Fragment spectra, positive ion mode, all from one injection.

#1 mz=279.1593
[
95.0856|3
109.1014|7 C8H13+ loss of C8H10O4
111.0428|2
121.1002|3
122.0726|2
123.1179|3
135.0816|2
137.0963|5 C9H13O+ loss of C7H10O3
137.1316|2
139.1102|2
149.0236|100 C8H5O3+ loss of C8H18O
149.1350|2
157.1306|1
159.1176|2
162.0408|3
164.0614|2
173.1334|3
175.1121|2
193.8453|2
220.2332|2
223.0741|3
243.2147|2
260.9110|2
261.1093|2
261.1829|4
261.2202|5
267.9230|2
]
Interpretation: Ion C16H23O4+, likely [M+H]+ of C16H22O4; structure open. RT = 4.5 min.
Possible structures for C16H22O4 [M+H]+ (probability): Dibutyl phthalate, CCCCOC(=O)c1ccccc1C(=O)OCCCC 0.30 | Diisobutyl phthalate, CC(C)COC(=O)c1ccccc1C(=O)OCC(C)C 0.07 | MEHP, CCCCC(CC)COC(=O)c1ccccc1C(=O)O 0.05 | not listed 0.58

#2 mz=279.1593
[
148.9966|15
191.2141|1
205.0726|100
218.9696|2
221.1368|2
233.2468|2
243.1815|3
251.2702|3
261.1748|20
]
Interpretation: The ion is C16H23O4+. This scan alone may not settle the call. Much of the strong signal is not assigned to this ion. RT = 4.6 min

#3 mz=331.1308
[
101.0598|6 C5H9O2+
145.1047|3
175.0158|65 C6H8O4P+ loss of C9H16O2
181.0265|2
186.0585|5
227.0474|5 C10H12O4P+ loss of C5H12O2
231.0786|20 C10H16O4P+ loss of C5H8O2
275.0686|18 C11H16O6P+ loss of C4H8
331.1314|100 C15H24O6P+ precursor
]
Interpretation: Tentative composition C15H24O6P+. RT = 4.6 min.
Possible structures for C15H23O6P [M+H]+ (probability): CCCCOP(=O)(OCC1(CO)COC1)Oc1ccccc1 (in silico) 0.15 | not listed 0.85

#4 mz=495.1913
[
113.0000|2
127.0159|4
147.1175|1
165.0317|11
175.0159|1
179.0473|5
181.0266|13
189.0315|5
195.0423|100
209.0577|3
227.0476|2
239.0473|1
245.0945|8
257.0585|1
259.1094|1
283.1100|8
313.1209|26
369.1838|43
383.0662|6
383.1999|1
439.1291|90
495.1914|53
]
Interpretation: Precursor loses C4H8 to 439.1291. Tentative formulas, best first: C21H37O9P2+ 0.84. The first would be C21H36O9P2 as [M+H]+. Assuming C21H37O9P2+: peaks explained: 439.1291 C17H29O9P2+, 383.0662 C13H21O9P2+, 369.1838 C19H30O5P+, 313.1209 C15H22O5P+, 283.1100 C14H20O4P+, 245.0945 C11H18O4P+, 195.0423 C6H12O5P+, 189.0315 C7H10O4P+, 181.0266 C5H10O5P+, 179.0473 C6H12O4P+, 165.0317 C5H10O4P+, 127.0159 C2H8O4P+. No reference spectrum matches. RT = 4.6 min

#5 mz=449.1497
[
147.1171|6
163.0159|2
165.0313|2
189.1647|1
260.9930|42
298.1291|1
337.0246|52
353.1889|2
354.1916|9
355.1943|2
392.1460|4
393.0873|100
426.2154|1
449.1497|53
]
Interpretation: Precursor loses C4H8 to 393.0873. Small ions: 147.1171 C11H15+. No formula scored well. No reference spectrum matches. RT = 4.7 min

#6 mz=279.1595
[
95.0854|4
97.0634|2
109.1010|5 C8H13+ loss of C8H10O4
111.0444|2
121.1016|4
123.0806|3
123.1171|3
135.1169|2
137.0961|10 C9H13O+ loss of C7H10O3
137.1331|2
139.1118|3
149.0237|100 C8H5O3+ loss of C8H18O
149.1331|2
173.1327|3
180.8248|2
191.1429|2
193.1609|2
196.8232|2
219.1028|2
223.0764|7
223.1249|2
251.0723|4
261.1485|2
261.1835|3
261.2212|3
279.1561|16
]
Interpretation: Ion C16H23O4+, likely [M+H]+ of C16H22O4; structure open. RT = 4.7 min.
Possible structures for C16H22O4 [M+H]+ (probability): Dibutyl phthalate, CCCCOC(=O)c1ccccc1C(=O)OCCCC 0.30 | Diisobutyl phthalate, CC(C)COC(=O)c1ccccc1C(=O)OCC(C)C 0.07 | MEHP, CCCCC(CC)COC(=O)c1ccccc1C(=O)O 0.05 | not listed 0.58

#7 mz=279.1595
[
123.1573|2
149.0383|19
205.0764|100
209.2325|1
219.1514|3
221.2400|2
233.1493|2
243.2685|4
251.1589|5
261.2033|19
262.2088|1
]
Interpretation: The ion is C16H23O4+. This scan alone may not settle the call. Much of the strong signal is not assigned to this ion. RT = 4.7 min

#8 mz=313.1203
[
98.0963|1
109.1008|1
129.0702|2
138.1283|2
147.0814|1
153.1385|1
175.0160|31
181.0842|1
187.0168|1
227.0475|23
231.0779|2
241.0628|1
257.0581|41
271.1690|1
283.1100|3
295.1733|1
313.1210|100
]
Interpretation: Precursor loses C4H8 to 257.0581. Tentative formulas, best first: C15H22O5P+ 0.72; C20H18NaO2+ 0.11. The first would be C15H21O5P as [M+H]+. Assuming C15H22O5P+: main product ions: 283.1100 C14H20O4P+, 257.0581 C11H14O5P+, 227.0475 C10H12O4P+, 175.0160 C6H8O4P+, 129.0702 C10H9+. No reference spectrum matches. RT = 4.8 min

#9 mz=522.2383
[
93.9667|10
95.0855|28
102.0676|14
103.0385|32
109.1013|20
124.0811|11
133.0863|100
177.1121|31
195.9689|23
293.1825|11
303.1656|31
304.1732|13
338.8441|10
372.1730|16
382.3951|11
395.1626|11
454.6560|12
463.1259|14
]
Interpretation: Small ions: 133.0863 C6H13O3+, 109.1013 C8H13+, 95.0855 C7H11+. Commonly read as 133.0863 (polyethylene glycol unit), though other structures fit. No formula scored well. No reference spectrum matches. RT = 4.9 min

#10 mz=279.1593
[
95.0852|4
96.9586|2
106.9735|2
109.1016|4
121.0402|2
121.1008|2
123.1174|3
137.0953|4
137.1328|3
149.0237|100 C8H5O3+ loss of C8H18O
151.1493|2
159.1170|2
221.1128|2
243.1334|2
243.2111|2
261.1835|3
261.2220|4
279.1562|12
]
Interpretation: [M+H]+ of C16H22O4; a weak lead is Dibutyl phthalate, CCCCOC(=O)c1ccccc1C(=O)OCCCC or something close to it. Likely class: Benzene and substituted derivatives. RT = 4.9 min.
Possible structures for C16H22O4 [M+H]+ (probability): Dibutyl phthalate, CCCCOC(=O)c1ccccc1C(=O)OCCCC 0.51 | Diisobutyl phthalate, CC(C)COC(=O)c1ccccc1C(=O)OCC(C)C 0.07 | MEHP, CCCCC(CC)COC(=O)c1ccccc1C(=O)O 0.05 | not listed 0.37

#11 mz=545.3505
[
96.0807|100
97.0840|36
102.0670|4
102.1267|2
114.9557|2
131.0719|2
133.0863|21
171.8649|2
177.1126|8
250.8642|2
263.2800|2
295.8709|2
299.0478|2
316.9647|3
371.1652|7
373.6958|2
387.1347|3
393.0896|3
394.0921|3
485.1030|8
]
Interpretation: Small ions: 133.0863 C6H13O3+, 96.0807 C6H10N+. Commonly read as 133.0863 (polyethylene glycol unit), though other structures fit. No formula scored well. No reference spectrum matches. RT = 5.0 min

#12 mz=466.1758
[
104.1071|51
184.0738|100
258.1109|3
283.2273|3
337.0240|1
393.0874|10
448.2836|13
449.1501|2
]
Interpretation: Small ions: 104.1071 C5H14NO+. Commonly read as 104.1071 (choline), though other structures fit. Tentative formulas, best first: C19H34NO8P2+ 0.15. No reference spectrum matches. RT = 5.1 min

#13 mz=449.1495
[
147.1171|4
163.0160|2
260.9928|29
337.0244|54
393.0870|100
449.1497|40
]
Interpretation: Precursor loses C4H8 to 393.0870. Tentative formulas, best first: C19H31O8P2+ 0.29. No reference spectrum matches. RT = 5.1 min

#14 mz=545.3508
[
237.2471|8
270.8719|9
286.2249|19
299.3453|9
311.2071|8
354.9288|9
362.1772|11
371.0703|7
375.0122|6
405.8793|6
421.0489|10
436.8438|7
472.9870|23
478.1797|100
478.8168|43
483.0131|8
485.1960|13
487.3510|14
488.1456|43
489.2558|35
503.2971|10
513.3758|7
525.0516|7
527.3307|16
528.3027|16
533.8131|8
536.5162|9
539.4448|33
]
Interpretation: Tentative composition C31H50N2O4P+. This ion alone may not settle the call. Much of the strong signal is not assigned to this ion. RT = 5.1 min

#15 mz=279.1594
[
109.1010|3
111.0438|2
111.0816|2
121.1006|3
131.0590|1
135.1171|2
137.0965|5 C9H13O+ loss of C7H10O3
149.0236|100 C8H5O3+ loss of C8H18O
173.1677|2
185.1103|2
243.2107|3
261.1488|2
261.1908|2
261.2239|4
279.1556|13
]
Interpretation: [M+H]+ of C16H22O4; a weak lead is Dibutyl phthalate, CCCCOC(=O)c1ccccc1C(=O)OCCCC or something close to it. RT = 5.1 min.
Possible structures for C16H22O4 [M+H]+ (probability): Dibutyl phthalate, CCCCOC(=O)c1ccccc1C(=O)OCCCC 0.51 | Diisobutyl phthalate, CC(C)COC(=O)c1ccccc1C(=O)OCC(C)C 0.07 | MEHP, CCCCC(CC)COC(=O)c1ccccc1C(=O)O 0.05 | not listed 0.37

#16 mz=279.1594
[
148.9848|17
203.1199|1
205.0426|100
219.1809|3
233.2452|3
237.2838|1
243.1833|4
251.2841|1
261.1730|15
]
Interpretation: The ion is C16H23O4+. This scan alone may not settle the call. Much of the strong signal is not assigned to this ion. RT = 5.1 min

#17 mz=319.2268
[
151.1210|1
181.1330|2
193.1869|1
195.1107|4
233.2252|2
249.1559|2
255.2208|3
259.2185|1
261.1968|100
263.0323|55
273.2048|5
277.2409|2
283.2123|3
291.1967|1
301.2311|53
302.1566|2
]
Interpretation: Tentative composition C20H31O3+. This scan alone may not settle the call. Much of the strong signal is not assigned to this ion. RT = 5.2 min

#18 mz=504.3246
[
217.0989|1
319.1104|6 C17H20O4P+ loss of C12H27N
375.1728|100 C21H28O4P+ loss of C8H19N
431.2352|72 C25H36O4P+ loss of C4H11N
487.2985|20 C29H44O4P+ loss of NH3
]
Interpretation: Tentative composition C29H47NO4P+. RT = 5.2 min.
Possible structures for C29H43O4P [M+NH4]+ (probability): CC(C)(C)c1cc2c(c(C(C)(C)C)c1)OP(=O)(O)Oc1c(cc(C(C)(C)C)cc1C(C)(C)C)C2 0.47 | not listed 0.53

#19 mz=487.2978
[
263.0471|1
319.1099|19 C17H20O4P+ loss of C12H24
375.1728|100 C21H28O4P+ loss of C8H16
431.2353|14 C25H36O4P+ loss of C4H8
]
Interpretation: Tentatively CC(C)(C)c1cc2c(c(C(C)(C)C)c1)OP(=O)(O)Oc1c(cc(C(C)(C)C)cc1C(C)(C)C)C2 (C29H43O4P, [M+H]+). RT = 5.2 min.
Possible structures for C29H43O4P [M+H]+ (probability): CC(C)(C)c1cc2c(c(C(C)(C)C)c1)OP(=O)(O)Oc1c(cc(C(C)(C)C)cc1C(C)(C)C)C2 0.54 | CC(C)(C)c1ccc2c(C(C)(C)C)c1Cc1c(C(C)(C)C)ccc(c1C(C)(C)C)OP(=O)(O)O2 0.04 | COP1(=O)Oc2c(cc(C(C)(C)C)cc2C(C)(C)C)-c2cc(C(C)(C)C)cc(C(C)(C)C)c2O1 0.04 | CC(C)(C)c1cc2c(c(C(C)(C)C)c1)Cc1c(cc(C(C)(C)C)cc1C(C)(C)C)OP(=O)(O)O2 0.04 | not listed 0.34

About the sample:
Acquired on: LTQ Velos ETD
Run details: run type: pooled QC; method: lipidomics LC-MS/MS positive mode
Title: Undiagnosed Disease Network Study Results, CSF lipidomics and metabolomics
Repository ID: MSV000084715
